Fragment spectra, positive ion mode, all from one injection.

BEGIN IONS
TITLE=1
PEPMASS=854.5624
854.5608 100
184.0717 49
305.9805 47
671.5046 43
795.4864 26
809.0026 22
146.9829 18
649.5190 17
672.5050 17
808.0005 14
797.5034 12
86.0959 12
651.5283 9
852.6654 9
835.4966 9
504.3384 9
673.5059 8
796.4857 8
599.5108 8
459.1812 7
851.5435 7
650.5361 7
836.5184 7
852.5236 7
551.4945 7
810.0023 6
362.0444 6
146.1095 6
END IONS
Composition C48H82NNaO8P+; not identified further. Likely class: Glycerophospholipids. A better scan would help confirm this. tR 682 s.
Assigned peaks: 86.0959 C5H12N+ | 146.9829 C4H4O4P+ | 671.5046 C45H67O4+ | 795.4864 C45H73NaO8P+ (C3H9N lost) | 796.4857 C44H72NNaO8P+ (C4H10 lost) | 797.5034 C45H75NaO8P+ (C3H7N lost) | 854.5608 C48H82NNaO8P+ precursor

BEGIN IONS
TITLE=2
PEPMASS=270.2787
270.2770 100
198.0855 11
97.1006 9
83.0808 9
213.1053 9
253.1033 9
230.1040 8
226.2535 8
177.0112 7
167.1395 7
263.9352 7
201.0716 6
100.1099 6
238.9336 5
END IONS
Tentative composition C17H36NO+. tR 687 s.

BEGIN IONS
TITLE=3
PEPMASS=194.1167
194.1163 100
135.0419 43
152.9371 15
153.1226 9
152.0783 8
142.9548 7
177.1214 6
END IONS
Composition C11H16NO2+; not identified further. A better scan would help confirm this. tR 674 s.

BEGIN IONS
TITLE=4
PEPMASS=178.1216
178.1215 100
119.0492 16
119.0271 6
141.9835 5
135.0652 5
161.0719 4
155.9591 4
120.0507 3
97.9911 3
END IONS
Composition C11H16NO+; not identified further. A better scan would help confirm this. tR 671 s.

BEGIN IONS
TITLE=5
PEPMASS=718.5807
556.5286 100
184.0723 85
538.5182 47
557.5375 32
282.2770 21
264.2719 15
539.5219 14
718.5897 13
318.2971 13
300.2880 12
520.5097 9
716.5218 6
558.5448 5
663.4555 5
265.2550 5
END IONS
Mass differences fit C6H10O5 to 556.5286, C6H12O6 to 538.5182. tR 744 s.

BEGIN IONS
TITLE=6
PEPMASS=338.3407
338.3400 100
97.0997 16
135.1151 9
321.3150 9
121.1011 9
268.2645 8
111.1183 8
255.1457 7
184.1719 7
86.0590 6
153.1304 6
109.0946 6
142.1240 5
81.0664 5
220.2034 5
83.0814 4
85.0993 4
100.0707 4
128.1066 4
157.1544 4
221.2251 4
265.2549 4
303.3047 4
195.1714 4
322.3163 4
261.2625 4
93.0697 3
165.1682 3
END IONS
Composition C22H44NO+; not identified further. tR 716 s.

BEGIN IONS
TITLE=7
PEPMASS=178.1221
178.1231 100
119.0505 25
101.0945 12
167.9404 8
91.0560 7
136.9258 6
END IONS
Tentative composition C11H16NO+. A better scan would help confirm this. tR 728 s.

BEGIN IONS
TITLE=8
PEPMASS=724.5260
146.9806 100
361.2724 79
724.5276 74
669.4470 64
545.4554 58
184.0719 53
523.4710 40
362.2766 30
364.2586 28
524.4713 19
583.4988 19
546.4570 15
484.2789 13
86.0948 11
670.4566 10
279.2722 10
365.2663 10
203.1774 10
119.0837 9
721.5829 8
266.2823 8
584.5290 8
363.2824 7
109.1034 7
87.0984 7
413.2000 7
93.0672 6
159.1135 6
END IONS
Tentative composition C41H75NO7P+. tR 700 s.
Assigned peaks: 184.0719 C5H15NO4P+ | 203.1774 C15H23+ | 266.2823 C18H36N+ | 361.2724 C23H37O3+ | 364.2586 C18H39NO4P+ | 365.2663 C22H37O4+ | 484.2789 C25H43NO6P+ | 523.4710 C33H63O4+ | 545.4554 C35H61O4+ | 724.5276 C41H75NO7P+ precursor

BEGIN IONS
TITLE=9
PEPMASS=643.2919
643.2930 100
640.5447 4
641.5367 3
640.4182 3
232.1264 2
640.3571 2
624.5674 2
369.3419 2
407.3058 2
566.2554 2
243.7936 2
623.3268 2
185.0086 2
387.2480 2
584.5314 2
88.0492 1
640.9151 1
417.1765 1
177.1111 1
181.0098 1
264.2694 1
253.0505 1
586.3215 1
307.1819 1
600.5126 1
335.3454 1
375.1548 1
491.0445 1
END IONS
Composition C33H50NaO7P2+; not identified further. Another ion of the same compound would help confirm this. tR 724 s.

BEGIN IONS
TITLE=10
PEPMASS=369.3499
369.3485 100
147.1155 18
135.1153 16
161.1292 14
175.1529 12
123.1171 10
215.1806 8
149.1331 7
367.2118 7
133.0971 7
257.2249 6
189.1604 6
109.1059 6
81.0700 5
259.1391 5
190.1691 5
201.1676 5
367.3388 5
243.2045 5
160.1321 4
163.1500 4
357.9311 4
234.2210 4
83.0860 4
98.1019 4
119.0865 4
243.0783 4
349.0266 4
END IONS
Tentative composition C27H45+. tR 692 s.

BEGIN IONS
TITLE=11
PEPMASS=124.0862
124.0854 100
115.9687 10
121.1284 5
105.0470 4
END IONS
Composition C6H10N3+; not identified further. A better scan would help confirm this. tR 679 s.

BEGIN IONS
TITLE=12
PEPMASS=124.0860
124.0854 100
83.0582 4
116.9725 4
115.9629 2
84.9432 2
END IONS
Tentative composition C6H10N3+. A better scan would help confirm this. tR 708 s.

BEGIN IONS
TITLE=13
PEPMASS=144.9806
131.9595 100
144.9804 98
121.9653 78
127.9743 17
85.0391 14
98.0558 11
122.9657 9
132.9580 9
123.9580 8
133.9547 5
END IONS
Likely inorganic or metal-containing ion. tR 748 s.

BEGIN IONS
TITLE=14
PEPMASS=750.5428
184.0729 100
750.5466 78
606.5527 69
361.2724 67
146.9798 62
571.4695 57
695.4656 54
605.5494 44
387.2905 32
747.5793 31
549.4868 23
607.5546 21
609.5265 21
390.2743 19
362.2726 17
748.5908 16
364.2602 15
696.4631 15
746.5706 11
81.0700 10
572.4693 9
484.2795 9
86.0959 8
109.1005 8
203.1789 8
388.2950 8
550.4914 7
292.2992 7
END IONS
Tentative composition C43H77NO7P+. Likely class: Glycerophospholipids. tR 716 s.
Assigned peaks: 81.0700 C6H9+ | 86.0959 C5H12N+ | 109.1005 C8H13+ | 184.0729 C5H15NO4P+ | 203.1789 C15H23+ | 292.2992 C20H38N+ | 361.2724 C23H37O3+ | 390.2743 C20H41NO4P+ | 484.2795 C25H43NO6P+ | 549.4868 C35H65O4+ | 571.4695 C37H63O4+ | 605.5494 C39H73O4+ | 609.5265 C41H69O3+ | 750.5466 C43H77NO7P+ precursor

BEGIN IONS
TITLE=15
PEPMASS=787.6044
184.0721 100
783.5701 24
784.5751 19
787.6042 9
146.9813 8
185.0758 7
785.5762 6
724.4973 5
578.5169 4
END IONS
Composition C44H85NO8P+; not identified further. Likely class: Glycerophospholipids. What was isolated is the M+1 isotope of that ion. tR 702 s.

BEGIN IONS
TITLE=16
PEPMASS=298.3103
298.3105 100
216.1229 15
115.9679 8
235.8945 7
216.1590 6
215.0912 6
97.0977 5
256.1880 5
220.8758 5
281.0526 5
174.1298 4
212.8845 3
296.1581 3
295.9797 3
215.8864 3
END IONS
Tentative composition C19H40NO+. tR 733 s.

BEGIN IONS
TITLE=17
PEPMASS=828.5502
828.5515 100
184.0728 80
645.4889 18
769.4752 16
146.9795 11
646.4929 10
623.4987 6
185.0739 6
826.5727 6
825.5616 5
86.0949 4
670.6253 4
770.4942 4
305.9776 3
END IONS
Tentative composition C46H80NNaO8P+. tR 669 s.
Assigned peaks: 645.4889 C43H65O4+ | 769.4752 C43H71NaO8P+ (C3H9N lost) | 828.5515 C46H80NNaO8P+ precursor

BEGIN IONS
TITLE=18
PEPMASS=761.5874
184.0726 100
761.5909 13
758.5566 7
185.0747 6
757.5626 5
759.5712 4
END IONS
Likely the lipid PC 34:1 (C42H82NO8P, [M+H]+). What was isolated is the M+1 isotope of that ion. tR 686 s.

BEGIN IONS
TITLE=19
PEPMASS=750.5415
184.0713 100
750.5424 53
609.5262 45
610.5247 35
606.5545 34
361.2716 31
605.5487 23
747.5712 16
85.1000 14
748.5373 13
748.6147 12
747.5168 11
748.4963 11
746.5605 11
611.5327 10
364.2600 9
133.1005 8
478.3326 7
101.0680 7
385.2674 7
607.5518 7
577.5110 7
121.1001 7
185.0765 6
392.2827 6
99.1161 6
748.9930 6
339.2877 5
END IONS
Tentative composition C43H77NO7P+. tR 692 s.
Assigned peaks: 85.1000 C6H13+ | 99.1161 C7H15+ | 121.1001 C9H13+ | 133.1005 C10H13+ | 184.0713 C9H12O4+• | 339.2877 C21H39O3+ | 361.2716 C23H37O3+ | 385.2674 C18H42O6P+ | 605.5487 C39H73O4+ | 609.5262 C41H69O3+ | 750.5424 C43H77NO7P+ precursor

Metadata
Source: Mus musculus
Instrument: Bruker impact HD (Q-TOF)
Study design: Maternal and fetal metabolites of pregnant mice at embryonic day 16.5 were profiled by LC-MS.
Time: embryonic day 16.5
Data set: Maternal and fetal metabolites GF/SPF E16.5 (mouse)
